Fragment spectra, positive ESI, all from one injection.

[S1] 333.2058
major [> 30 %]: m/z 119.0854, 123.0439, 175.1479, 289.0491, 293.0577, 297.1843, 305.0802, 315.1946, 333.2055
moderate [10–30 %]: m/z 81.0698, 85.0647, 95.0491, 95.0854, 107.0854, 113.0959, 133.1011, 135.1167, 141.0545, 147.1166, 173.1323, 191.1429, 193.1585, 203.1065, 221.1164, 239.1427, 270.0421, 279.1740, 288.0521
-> Precursor loses H2O to 315.1946, 2 H2O to 297.1843, 3 H2O to 279.1740. Likely formula C20H28O4 ([M+H]+, ion C20H29O4+). It comes off at 314 s.

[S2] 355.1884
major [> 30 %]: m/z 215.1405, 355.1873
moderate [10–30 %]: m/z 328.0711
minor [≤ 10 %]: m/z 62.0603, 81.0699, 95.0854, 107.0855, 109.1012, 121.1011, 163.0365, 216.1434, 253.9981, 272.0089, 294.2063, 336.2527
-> Peaks explained: 215.1405 C13H20NaO+, 163.0365 C7H8NaO3+, 95.0854 C7H11+. Likely formula C20H28O4 ([M+Na]+, ion C20H28NaO4+). It comes off at 316 s.

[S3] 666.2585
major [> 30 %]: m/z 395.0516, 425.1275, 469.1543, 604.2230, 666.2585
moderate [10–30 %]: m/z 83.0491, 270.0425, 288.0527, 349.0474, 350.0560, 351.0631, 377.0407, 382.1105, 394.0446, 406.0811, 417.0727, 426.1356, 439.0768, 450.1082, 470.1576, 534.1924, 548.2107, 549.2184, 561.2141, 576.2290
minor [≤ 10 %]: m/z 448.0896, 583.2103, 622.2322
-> Low-mass fragments fit 83.0491 C5H7O+. It comes off at 316 s.

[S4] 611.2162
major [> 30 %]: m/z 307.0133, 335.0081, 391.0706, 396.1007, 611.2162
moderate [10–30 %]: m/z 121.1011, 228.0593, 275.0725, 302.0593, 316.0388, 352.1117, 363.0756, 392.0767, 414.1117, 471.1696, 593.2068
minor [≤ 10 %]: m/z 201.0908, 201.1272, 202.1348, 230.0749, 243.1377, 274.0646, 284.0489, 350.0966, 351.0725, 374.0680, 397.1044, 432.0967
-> Precursor loses H2O to 593.2068. Formula candidates: C30H35N4O8S+ 0.21. It comes off at 316 s.

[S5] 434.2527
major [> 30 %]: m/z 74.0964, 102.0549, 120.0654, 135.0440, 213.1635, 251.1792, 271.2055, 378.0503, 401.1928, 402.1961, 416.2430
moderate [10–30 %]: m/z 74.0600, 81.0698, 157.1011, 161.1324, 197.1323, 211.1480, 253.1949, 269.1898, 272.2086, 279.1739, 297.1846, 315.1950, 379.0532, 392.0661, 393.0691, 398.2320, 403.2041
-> Precursor loses H2O to 416.2430, 2 H2O to 398.2320. Fragment formulas: 271.2055 C19H27O+, 120.0654 C4H10NO3+. Likely formula C24H35NO6 ([M+H]+, ion C24H36NO6+). It comes off at 316 s.

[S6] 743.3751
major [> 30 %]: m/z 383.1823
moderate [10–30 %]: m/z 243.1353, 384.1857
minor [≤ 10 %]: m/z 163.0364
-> Main product ions: 383.1823 C21H28NaO5+, 243.1353 C14H20NaO2+, 163.0364 C7H8NaO3+. Tentative composition C42H56NaO10+. Class: Naphthopyrans. It comes off at 318 s.

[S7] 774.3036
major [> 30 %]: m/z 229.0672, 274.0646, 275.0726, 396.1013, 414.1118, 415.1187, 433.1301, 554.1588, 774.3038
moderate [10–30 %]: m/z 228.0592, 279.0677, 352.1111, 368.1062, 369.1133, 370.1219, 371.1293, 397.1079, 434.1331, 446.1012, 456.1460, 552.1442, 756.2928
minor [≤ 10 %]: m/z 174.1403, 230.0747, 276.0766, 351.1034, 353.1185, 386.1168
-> Precursor loses H2O to 756.2928. It comes off at 318 s.

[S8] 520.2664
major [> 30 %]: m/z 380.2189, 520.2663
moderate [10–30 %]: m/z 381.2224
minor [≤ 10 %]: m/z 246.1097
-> Likely formula C29H39NO6 ([M+Na]+, ion C29H39NNaO6+). It comes off at 319 s.

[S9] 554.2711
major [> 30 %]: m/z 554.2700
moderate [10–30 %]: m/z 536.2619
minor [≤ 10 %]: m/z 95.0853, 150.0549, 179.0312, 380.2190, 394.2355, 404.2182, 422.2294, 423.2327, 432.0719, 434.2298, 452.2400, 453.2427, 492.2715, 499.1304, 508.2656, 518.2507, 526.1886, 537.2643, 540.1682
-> Precursor loses H2O to 536.2619, 2 H2O to 518.2507, C5H8O4 to 422.2294. Likely formula C29H41NO8 ([M+Na]+, ion C29H41NNaO8+). It comes off at 320 s.

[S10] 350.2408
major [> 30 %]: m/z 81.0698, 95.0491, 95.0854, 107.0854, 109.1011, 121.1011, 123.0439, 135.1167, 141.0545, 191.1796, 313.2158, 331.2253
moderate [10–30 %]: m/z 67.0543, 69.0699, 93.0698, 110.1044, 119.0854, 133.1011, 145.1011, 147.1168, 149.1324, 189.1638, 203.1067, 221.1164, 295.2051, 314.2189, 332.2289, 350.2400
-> Precursor loses 2 H2O to 314.2189. Tentative composition C21H33O4+. The selected precursor is its M+1 isotope peak. It comes off at 320 s.

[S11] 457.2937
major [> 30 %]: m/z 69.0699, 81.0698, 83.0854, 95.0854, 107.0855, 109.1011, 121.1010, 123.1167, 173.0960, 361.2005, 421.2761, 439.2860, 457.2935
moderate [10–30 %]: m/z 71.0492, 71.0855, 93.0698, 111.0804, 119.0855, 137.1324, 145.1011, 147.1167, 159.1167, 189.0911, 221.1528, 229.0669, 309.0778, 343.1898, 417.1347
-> Tentative composition C28H41O5+. It comes off at 320 s.

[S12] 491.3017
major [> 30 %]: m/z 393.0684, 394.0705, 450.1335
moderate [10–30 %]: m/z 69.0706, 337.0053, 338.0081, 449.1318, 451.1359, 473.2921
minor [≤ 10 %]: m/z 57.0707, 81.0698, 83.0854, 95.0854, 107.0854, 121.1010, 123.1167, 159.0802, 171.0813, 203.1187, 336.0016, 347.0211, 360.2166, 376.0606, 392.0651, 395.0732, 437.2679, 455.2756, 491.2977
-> Precursor loses H2O to 473.2921. Tentative composition C28H43O7+. A better scan would help confirm this. Some main peaks are unassigned, so the spectrum may be mixed. It comes off at 320 s.

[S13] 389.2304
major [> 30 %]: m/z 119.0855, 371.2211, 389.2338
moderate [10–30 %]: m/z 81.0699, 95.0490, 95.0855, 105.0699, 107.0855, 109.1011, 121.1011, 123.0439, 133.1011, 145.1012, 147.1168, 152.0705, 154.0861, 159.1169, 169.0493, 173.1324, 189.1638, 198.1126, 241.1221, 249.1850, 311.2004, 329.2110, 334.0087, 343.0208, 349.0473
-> Precursor loses H2O to 371.2211. The ion is C23H33O5+. A better scan would help confirm this. It comes off at 321 s.

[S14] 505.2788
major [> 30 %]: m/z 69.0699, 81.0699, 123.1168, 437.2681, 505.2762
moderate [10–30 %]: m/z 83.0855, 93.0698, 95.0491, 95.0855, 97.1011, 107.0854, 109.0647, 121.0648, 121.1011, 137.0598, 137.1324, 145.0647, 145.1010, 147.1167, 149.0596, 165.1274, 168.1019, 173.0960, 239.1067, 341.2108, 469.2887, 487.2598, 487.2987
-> Low-mass fragments fit 123.1168 C9H15+, 109.0647 C7H9O+, 95.0855 C7H11+, 81.0699 C6H9+, 69.0699 C5H9+. Formula candidates: C28H41O8+ 0.61. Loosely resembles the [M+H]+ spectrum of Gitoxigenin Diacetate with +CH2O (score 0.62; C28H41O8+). It comes off at 321 s.

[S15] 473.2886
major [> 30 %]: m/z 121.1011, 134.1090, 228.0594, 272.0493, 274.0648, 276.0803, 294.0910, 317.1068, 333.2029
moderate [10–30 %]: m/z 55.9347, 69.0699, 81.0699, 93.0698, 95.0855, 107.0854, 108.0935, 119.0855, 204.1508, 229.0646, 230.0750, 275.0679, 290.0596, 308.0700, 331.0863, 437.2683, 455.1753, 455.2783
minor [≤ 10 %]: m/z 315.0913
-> Precursor loses H2O to 455.2783, 2 H2O to 437.2683. The ion is C28H41O6+. A better scan would help confirm this. Some main peaks are unassigned, so the spectrum may be mixed. It comes off at 322 s.

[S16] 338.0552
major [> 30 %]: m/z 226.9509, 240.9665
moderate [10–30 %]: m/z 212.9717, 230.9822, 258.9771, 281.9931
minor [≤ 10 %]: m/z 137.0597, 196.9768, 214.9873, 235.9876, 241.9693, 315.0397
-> Likely inorganic or metal-containing ion. It comes off at 323 s.

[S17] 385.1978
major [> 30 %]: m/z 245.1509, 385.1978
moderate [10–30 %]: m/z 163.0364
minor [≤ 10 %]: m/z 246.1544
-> Fragments: 245.1509 C14H22NaO2+, 163.0364 C7H8NaO3+. Likely formula C21H30O5 ([M+Na]+, ion C21H30NaO5+). It comes off at 323 s.
Possible structures for C21H30O5 [M+Na]+ (probability): Talarolutin A, CC1CC(=O)C2=C(O1)OC1(C)CCC3C(C)(C)C(O)CC(=O)C3(C)C1C2 0.06 | CC1CC(=O)C2=C(O1)OC1(C)CCC3(O)C(C)(C)CCC(=O)C3(C)C1C2 0.04 | not listed 0.90

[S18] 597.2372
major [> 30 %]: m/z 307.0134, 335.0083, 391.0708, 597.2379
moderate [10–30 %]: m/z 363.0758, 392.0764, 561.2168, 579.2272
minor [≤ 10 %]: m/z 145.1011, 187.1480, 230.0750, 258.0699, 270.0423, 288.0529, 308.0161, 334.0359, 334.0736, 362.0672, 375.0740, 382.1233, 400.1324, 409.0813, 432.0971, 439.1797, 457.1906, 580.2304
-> Precursor loses H2O to 579.2272, 2 H2O to 561.2168. Formula candidates: C30H37N4O7S+ 0.19. It comes off at 323 s.

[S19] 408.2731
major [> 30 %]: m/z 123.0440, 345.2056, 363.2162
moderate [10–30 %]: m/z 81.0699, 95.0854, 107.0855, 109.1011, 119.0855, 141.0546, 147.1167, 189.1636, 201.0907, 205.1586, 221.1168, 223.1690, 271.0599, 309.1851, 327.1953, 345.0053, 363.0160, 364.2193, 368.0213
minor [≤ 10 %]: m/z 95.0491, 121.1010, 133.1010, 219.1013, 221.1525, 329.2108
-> Precursor loses C2H7N to 363.2162. Fragments: 363.2162 C21H31O5+, 345.2056 C21H29O4+, 327.1953 C21H27O3+, 123.0440 C7H7O2+. Tentative composition C23H38NO5+. It comes off at 324 s.

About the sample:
Source: Alternaria
Instrument: Q Exactive
Run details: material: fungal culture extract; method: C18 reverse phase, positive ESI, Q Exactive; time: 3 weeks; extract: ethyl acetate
Title: Chemical and Genetic Fungal Diversity
Tags: LCMS, ALTERNARIA
